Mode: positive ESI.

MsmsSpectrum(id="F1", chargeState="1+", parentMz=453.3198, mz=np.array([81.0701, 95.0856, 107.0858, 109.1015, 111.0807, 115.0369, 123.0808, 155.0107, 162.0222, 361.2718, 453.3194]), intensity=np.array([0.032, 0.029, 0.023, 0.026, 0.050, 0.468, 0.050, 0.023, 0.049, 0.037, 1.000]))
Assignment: Ion formula probably C24H46NaO6+. Estimated probability 0.54. RT 5.3 min.
Peaks: 81.0701 C6H9+ | 95.0856 C7H11+ | 107.0858 C8H11+ | 109.1015 C8H13+ | 111.0807 C7H11O+ | 115.0369 C3H8NaO3+ | 123.0808 C8H11O+ | 361.2718 C21H38NaO3+ (loss of C3H8O3) | 453.3194 precursor

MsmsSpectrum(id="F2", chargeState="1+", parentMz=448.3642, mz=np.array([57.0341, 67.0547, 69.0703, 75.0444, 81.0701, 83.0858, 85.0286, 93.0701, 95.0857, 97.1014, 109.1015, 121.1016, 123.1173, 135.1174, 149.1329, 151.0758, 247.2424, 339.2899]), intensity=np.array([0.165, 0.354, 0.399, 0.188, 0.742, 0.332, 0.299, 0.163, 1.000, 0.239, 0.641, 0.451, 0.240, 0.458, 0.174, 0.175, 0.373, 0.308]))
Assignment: Ion formula probably C24H50NO6+. Estimated probability 0.68. RT 5.3 min.
Peaks: 57.0341 C3H5O+ | 67.0547 C5H7+ | 69.0703 C5H9+ | 75.0444 C3H7O2+ | 81.0701 C6H9+ | 83.0858 C6H11+ | 85.0286 C4H5O2+ | 93.0701 C7H9+ | 95.0857 C7H11+ | 97.1014 C7H13+ | 109.1015 C8H13+ | 121.1016 C9H13+ | 123.1173 C9H15+ | 135.1174 C10H15+ | 149.1329 C11H17+ | 151.0758 C9H11O2+ | 339.2899 C21H39O3+

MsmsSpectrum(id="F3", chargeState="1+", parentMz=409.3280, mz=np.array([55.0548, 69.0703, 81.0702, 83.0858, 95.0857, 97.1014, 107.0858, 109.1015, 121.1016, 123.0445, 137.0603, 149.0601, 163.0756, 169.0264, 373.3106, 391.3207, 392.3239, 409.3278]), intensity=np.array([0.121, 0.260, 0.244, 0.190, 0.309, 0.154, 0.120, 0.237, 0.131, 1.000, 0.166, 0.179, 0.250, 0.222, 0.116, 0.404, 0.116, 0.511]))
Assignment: Small ions: 137.0603 C8H9O2+, 123.0445 C7H7O2+, 121.1016 C9H13+, 109.1015 C8H13+, 107.0858 C8H11+, 97.1014 C7H13+, 95.0857 C7H11+, 83.0858 C6H11+, 81.0702 C6H9+, 69.0703 C5H9+, 55.0548 C4H7+. RT 5.3 min.

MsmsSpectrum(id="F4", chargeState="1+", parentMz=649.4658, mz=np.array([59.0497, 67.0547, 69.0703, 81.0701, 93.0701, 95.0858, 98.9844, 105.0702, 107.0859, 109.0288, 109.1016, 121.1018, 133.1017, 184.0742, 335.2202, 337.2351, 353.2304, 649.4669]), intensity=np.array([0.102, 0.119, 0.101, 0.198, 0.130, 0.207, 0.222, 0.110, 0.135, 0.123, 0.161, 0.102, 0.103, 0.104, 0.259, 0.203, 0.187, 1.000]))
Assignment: Small ions: 133.1017 C10H13+, 121.1018 C9H13+, 109.1016 C8H13+, 109.0288 C6H5O2+, 107.0859 C8H11+, 105.0702 C8H9+, 95.0858 C7H11+, 93.0701 C7H9+, 81.0701 C6H9+, 69.0703 C5H9+, 67.0547 C5H7+, 59.0497 C3H7O+. RT 5.3 min.

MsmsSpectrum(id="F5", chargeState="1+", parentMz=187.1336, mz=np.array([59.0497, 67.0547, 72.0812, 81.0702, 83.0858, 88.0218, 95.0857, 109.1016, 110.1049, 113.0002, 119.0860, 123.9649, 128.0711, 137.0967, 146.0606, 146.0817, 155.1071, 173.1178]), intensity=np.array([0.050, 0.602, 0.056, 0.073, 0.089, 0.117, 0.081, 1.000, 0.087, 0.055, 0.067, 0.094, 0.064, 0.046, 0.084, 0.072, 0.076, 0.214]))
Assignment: Ion C10H19O3+, likely [M+H]+ of C10H18O3; structure open. Estimated probability 0.78. RT 5.3 min.
Peaks: 59.0497 C3H7O+ | 67.0547 C5H7+ | 81.0702 C6H9+ | 83.0858 C6H11+ | 95.0857 C7H11+ (loss of C3H8O3) | 109.1016 C8H13+ (loss of C2H6O3) | 119.0860 C9H11+ (loss of CH8O3) | 137.0967 C9H13O+ (loss of CH6O2) | 155.1071 C9H15O2+ (loss of CH4O) | 173.1178 C9H17O3+ (loss of CH2)
Possible structures for C10H18O3 [M+H]+ (probability): Methyl 9-oxononanoate, COC(=O)CCCCCCCC=O: 0.23 | not listed: 0.77

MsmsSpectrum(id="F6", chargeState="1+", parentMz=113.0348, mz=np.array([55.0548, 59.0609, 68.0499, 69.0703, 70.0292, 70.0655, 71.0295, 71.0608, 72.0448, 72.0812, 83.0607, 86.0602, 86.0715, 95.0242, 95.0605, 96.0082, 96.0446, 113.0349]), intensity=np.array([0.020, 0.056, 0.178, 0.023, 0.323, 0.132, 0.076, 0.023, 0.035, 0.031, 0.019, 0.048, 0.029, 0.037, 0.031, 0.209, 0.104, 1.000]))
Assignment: Tentatively Uracil, O=c1cc[nH]c(=O)[nH]1 (C4H4N2O2, [M+H]+). RT 5.3 min.

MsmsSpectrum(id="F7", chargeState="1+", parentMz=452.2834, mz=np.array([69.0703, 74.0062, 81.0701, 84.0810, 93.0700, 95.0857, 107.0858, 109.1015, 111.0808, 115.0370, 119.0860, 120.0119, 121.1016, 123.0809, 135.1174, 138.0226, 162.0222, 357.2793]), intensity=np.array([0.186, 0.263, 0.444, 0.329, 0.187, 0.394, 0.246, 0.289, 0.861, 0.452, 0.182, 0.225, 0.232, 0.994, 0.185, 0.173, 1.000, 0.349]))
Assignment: Ion formula probably C25H42NO4S+. This scan alone may not settle the call. Estimated probability 0.72. RT 5.3 min.
Peaks: 69.0703 C5H9+ | 74.0062 C2H4NS+ | 81.0701 C6H9+ | 84.0810 C5H10N+ | 93.0700 C7H9+ | 95.0857 C7H11+ | 107.0858 C8H11+ | 109.1015 C8H13+ | 111.0808 C7H11O+ | 119.0860 C9H11+ | 120.0119 C3H6NO2S+ | 121.1016 C9H13+ | 123.0809 C8H11O+ | 135.1174 C10H15+ | 138.0226 C3H8NO3S+ | 162.0222 C5H8NO3S+ | 357.2793 C24H37O2+ (loss of CH5NO2S)

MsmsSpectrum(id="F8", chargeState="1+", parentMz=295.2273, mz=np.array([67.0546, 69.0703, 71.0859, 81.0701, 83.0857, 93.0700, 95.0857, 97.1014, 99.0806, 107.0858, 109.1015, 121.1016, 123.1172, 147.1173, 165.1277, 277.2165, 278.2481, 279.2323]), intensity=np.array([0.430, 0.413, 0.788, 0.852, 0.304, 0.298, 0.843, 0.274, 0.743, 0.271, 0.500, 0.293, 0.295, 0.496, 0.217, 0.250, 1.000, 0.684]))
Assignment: Ion formula C18H31O3+; adduct and structure open. Estimated probability 1.00. RT 5.3 min.
Peaks: 67.0546 C5H7+ | 69.0703 C5H9+ | 71.0859 C5H11+ | 81.0701 C6H9+ | 83.0857 C6H11+ | 93.0700 C7H9+ | 95.0857 C7H11+ | 97.1014 C7H13+ | 99.0806 C6H11O+ | 107.0858 C8H11+ | 109.1015 C8H13+ | 121.1016 C9H13+ | 123.1172 C9H15+ | 147.1173 C11H15+ | 165.1277 C11H17O+ | 277.2165 C18H29O2+ (loss of H2O)

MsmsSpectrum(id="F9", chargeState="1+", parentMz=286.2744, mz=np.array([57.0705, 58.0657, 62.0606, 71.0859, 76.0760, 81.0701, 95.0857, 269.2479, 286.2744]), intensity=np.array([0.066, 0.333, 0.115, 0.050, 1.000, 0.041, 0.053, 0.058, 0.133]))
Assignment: [M+H]+ of C17H35NO2; a weak lead is N-(2-hydroxypropyl)tetradecanamide, CCCCCCCCCCCCCC(=O)NCC(C)O or something close to it. Likely class: Fatty Acyls. Estimated probability 0.57. RT 5.3 min.
Peaks: 57.0705 C4H9+ | 58.0657 C3H8N+ | 62.0606 C2H8NO+ | 71.0859 C5H11+ | 76.0760 C3H10NO+ | 81.0701 C6H9+ | 95.0857 C7H11+ | 269.2479 C17H33O2+ (loss of NH3) | 286.2744 precursor
Possible structures for C17H35NO2 [M+H]+ (probability): N-(2-hydroxypropyl)tetradecanamide, CCCCCCCCCCCCCC(=O)NCC(C)O: 0.57 | not listed: 0.43

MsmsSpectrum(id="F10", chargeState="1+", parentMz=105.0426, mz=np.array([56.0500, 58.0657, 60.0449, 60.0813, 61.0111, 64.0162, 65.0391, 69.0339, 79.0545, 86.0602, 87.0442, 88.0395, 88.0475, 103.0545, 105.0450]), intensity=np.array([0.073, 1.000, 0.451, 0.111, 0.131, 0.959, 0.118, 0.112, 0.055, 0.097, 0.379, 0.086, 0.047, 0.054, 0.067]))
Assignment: Ion formula C4H6N2Na+; adduct and structure open. Another ion of the same compound would help confirm this. Much of the strong signal is not assigned to this ion. RT 5.4 min.

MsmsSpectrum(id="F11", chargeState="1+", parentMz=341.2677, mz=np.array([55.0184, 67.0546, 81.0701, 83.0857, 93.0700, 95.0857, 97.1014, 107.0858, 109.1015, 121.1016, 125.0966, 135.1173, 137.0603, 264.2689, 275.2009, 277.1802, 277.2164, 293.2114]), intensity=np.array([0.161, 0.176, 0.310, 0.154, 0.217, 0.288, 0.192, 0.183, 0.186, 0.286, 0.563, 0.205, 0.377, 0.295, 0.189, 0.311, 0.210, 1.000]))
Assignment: Ion C20H37O4+, likely [M+H]+ of C20H36O4; structure open. Estimated probability 0.86. RT 5.4 min.
Peaks: 55.0184 C3H3O+ | 67.0546 C5H7+ | 81.0701 C6H9+ | 83.0857 C6H11+ | 93.0700 C7H9+ | 95.0857 C7H11+ | 97.1014 C7H13+ | 107.0858 C8H11+ | 109.1015 C8H13+ | 121.1016 C9H13+ | 125.0966 C8H13O+ | 135.1173 C10H15+ | 137.0603 C8H9O2+ | 275.2009 C18H27O2+ (loss of C2H10O2) | 277.2164 C18H29O2+ (loss of C2H8O2) | 293.2114 C18H29O3+ (loss of C2H8O)

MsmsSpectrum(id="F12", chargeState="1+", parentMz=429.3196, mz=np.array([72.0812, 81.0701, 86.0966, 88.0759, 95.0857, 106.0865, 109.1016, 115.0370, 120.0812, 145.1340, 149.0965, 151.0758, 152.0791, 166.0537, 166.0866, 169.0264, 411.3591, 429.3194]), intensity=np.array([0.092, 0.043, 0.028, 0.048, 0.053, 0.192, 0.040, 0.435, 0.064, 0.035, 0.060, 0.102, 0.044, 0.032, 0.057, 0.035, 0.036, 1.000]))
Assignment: Small ions: 149.0965 C10H13O+, 145.1340 C7H17N2O+, 120.0812 C8H10N+, 109.1016 C8H13+, 106.0865 C4H12NO2+, 95.0857 C7H11+, 88.0759 C4H10NO+, 86.0966 C5H12N+, 81.0701 C6H9+, 72.0812 C4H10N+. Ranked ion formulas (unconfirmed): C20H41N6O4+, score 0.09. RT 5.4 min.

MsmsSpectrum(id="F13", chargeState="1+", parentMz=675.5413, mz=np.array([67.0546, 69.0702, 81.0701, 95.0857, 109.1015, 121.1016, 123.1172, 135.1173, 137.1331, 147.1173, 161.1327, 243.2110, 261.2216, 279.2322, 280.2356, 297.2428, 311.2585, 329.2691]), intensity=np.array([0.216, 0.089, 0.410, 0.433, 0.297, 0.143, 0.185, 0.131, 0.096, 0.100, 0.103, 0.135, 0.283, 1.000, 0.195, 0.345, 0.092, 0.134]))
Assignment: Ranked ion formulas (unconfirmed): C38H75O9+, score 0.87. Top candidate: [M+H]+ of C38H74O9. Assuming C38H75O9+: main product ions: 329.2691 C19H37O4+, 311.2585 C19H35O3+, 297.2428 C18H33O3+, 279.2322 C18H31O2+, 261.2216 C18H29O+, 243.2110 C18H27+, 161.1327 C12H17+, 147.1173 C11H15+, 137.1331 C10H17+, 135.1173 C10H15+, 123.1172 C9H15+, 121.1016 C9H13+, 109.1015 C8H13+, 95.0857 C7H11+, 81.0701 C6H9+, 69.0702 C5H9+, 67.0546 C5H7+. RT 5.4 min.

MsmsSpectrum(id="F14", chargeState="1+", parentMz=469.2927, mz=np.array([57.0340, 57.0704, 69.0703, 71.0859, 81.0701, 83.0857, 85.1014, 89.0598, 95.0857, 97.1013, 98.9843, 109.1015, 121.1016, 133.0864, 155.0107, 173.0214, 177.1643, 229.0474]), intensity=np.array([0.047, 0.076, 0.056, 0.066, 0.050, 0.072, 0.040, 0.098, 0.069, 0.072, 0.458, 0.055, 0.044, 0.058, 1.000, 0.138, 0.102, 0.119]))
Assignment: Probably LPG O-16:1, C22H45O8P, as [M+H]+. Estimated probability 0.90. RT 5.4 min.
Peaks: 57.0340 C3H5O+ | 57.0704 C4H9+ | 69.0703 C5H9+ | 71.0859 C5H11+ | 81.0701 C6H9+ | 83.0857 C6H11+ | 85.1014 C6H13+ | 89.0598 C4H9O2+ | 95.0857 C7H11+ | 97.1013 C7H13+ | 98.9843 H4O4P+ | 109.1015 C8H13+ | 121.1016 C9H13+ | 133.0864 C6H13O3+ | 155.0107 C3H8O5P+ | 173.0214 C3H10O6P+ | 177.1643 C13H21+ | 229.0474 C6H14O7P+

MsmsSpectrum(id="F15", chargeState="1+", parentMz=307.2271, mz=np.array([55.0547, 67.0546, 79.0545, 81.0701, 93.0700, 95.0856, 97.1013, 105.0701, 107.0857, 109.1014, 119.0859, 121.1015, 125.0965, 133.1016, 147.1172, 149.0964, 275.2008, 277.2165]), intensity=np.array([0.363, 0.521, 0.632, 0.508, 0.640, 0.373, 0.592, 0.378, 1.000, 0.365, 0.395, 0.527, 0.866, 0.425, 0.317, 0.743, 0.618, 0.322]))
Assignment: A weak lead: FA 18:4;O methyl ester, C19H30O3, [M+H]+. Estimated probability 0.50. RT 5.4 min.
Peaks: 55.0547 C4H7+ | 67.0546 C5H7+ | 79.0545 C6H7+ | 81.0701 C6H9+ | 93.0700 C7H9+ | 95.0856 C7H11+ | 97.1013 C7H13+ | 105.0701 C8H9+ | 107.0857 C8H11+ | 109.1014 C8H13+ | 119.0859 C9H11+ | 121.1015 C9H13+ | 125.0965 C8H13O+ | 133.1016 C10H13+ | 147.1172 C11H15+ | 149.0964 C10H13O+ | 275.2008 C18H27O2+ (loss of CH4O) | 277.2165 C18H29O2+ (loss of CH2O)

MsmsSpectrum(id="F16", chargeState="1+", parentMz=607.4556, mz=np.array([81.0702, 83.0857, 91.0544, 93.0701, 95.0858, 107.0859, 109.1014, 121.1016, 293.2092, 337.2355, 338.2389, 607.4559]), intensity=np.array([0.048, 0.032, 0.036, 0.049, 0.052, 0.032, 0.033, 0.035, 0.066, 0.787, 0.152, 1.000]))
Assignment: Ion formula probably C34H64NaO7+. RT 5.5 min.
Peaks: 81.0702 C6H9+ | 83.0857 C6H11+ | 91.0544 C7H7+ | 93.0701 C7H9+ | 95.0858 C7H11+ | 107.0859 C8H11+ | 109.1014 C8H13+ | 121.1016 C9H13+ | 293.2092 C16H30NaO3+ | 337.2355 C18H34NaO4+ | 607.4559 precursor

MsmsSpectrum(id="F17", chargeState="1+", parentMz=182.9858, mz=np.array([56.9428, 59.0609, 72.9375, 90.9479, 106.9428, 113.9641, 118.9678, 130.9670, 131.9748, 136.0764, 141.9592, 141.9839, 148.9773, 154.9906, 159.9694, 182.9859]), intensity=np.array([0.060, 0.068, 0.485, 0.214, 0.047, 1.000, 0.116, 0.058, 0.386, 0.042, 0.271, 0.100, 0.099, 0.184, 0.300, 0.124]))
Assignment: Reads as inorganic or metal-containing ion. Estimated probability 0.80. RT 5.5 min.

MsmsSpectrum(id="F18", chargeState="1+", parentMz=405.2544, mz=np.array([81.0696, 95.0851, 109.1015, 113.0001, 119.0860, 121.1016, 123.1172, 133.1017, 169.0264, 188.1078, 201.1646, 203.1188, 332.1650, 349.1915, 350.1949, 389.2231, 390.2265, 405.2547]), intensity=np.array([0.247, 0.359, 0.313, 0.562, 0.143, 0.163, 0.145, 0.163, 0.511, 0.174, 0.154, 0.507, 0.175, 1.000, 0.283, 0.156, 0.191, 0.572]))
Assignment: Losses from the precursor: C4H8 to 349.1915. Small ions: 133.1017 C10H13+, 123.1172 C9H15+, 121.1016 C9H13+, 119.0860 C9H11+, 109.1015 C8H13+, 81.0696 C6H9+. RT 5.5 min.

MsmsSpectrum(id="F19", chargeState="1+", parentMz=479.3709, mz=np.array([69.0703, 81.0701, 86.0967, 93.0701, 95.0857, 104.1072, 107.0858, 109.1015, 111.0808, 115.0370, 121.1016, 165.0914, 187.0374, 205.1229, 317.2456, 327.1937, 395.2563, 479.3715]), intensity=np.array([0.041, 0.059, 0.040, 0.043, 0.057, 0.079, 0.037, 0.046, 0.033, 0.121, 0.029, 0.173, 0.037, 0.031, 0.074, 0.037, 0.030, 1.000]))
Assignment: Small ions: 121.1016 C9H13+, 111.0808 C7H11O+, 109.1015 C8H13+, 107.0858 C8H11+, 104.1072 C5H14NO+, 95.0857 C7H11+, 93.0701 C7H9+, 86.0967 C5H12N+, 81.0701 C6H9+, 69.0703 C5H9+. RT 5.5 min.

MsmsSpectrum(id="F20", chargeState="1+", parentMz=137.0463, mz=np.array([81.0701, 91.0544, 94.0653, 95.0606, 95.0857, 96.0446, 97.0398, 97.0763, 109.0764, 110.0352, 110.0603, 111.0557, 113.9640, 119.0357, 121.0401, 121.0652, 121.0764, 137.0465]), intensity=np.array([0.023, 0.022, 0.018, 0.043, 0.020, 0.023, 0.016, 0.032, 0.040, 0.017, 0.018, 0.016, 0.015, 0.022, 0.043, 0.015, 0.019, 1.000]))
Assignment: Ion formula probably C5H5N4O+. RT 5.5 min.

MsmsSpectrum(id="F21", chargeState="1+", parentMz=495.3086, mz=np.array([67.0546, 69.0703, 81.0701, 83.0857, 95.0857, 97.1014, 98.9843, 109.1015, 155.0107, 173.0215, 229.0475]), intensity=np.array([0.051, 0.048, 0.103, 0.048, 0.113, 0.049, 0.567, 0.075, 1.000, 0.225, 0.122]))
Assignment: Ion C24H48O8P+, likely [M+H]+ of C24H47O8P; structure open. Likely class: Glycerophospholipids. Estimated probability 0.99. RT 5.5 min.
Peaks: 67.0546 C5H7+ | 69.0703 C5H9+ | 81.0701 C6H9+ | 83.0857 C6H11+ | 95.0857 C7H11+ | 97.1014 C7H13+ | 98.9843 H4O4P+ | 109.1015 C8H13+ | 155.0107 C3H8O5P+ | 173.0215 C3H10O6P+ | 229.0475 C6H14O7P+

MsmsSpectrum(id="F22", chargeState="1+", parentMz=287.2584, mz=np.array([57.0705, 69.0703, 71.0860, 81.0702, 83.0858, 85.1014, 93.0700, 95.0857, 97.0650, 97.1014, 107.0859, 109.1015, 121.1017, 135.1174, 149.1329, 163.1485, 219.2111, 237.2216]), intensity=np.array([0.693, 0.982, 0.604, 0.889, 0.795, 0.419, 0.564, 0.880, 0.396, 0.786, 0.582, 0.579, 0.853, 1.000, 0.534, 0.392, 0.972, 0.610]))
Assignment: Small ions: 97.1014 C7H13+, 85.1014 C6H13+, 83.0858 C6H11+, 81.0702 C6H9+, 71.0860 C5H11+, 69.0703 C5H9+, 57.0705 C4H9+. RT 5.5 min.

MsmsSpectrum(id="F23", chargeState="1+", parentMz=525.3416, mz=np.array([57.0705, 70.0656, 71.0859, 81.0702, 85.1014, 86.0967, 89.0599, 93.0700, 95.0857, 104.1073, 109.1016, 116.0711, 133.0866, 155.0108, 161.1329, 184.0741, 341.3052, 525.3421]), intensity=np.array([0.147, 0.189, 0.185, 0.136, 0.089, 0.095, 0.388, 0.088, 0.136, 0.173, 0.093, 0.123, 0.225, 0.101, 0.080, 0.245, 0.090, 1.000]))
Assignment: Small ions: 161.1329 C12H17+, 133.0866 C6H13O3+, 116.0711 C5H10NO2+, 109.1016 C8H13+, 104.1073 C5H14NO+, 95.0857 C7H11+, 93.0700 C7H9+, 89.0599 C4H9O2+, 86.0967 C5H12N+, 85.1014 C6H13+, 81.0702 C6H9+, 71.0859 C5H11+, 70.0656 C4H8N+, 57.0705 C4H9+. RT 5.5 min.

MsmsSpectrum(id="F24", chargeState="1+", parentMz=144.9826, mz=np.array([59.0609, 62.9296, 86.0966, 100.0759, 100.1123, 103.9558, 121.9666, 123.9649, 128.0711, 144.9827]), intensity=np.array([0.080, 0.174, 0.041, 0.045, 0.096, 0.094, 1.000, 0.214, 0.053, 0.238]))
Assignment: Reads as inorganic or metal-containing ion. Estimated probability 0.80. RT 5.5 min.

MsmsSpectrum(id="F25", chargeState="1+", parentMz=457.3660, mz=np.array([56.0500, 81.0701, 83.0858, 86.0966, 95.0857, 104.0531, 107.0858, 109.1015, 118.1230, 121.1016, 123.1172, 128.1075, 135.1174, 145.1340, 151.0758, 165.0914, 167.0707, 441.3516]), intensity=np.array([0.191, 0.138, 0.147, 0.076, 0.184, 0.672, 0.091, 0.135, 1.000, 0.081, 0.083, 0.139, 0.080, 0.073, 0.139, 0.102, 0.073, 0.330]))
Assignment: Ion formula C30H49O3+; adduct and structure open. This scan alone may not settle the call. Much of the strong signal is not assigned to this ion. RT 5.6 min.

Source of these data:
Source: Mus musculus
Instrument: Q-Exactive
Material: feces
Genotype: Apoe knockout
Dataset: ApoEKO IHC mousegut
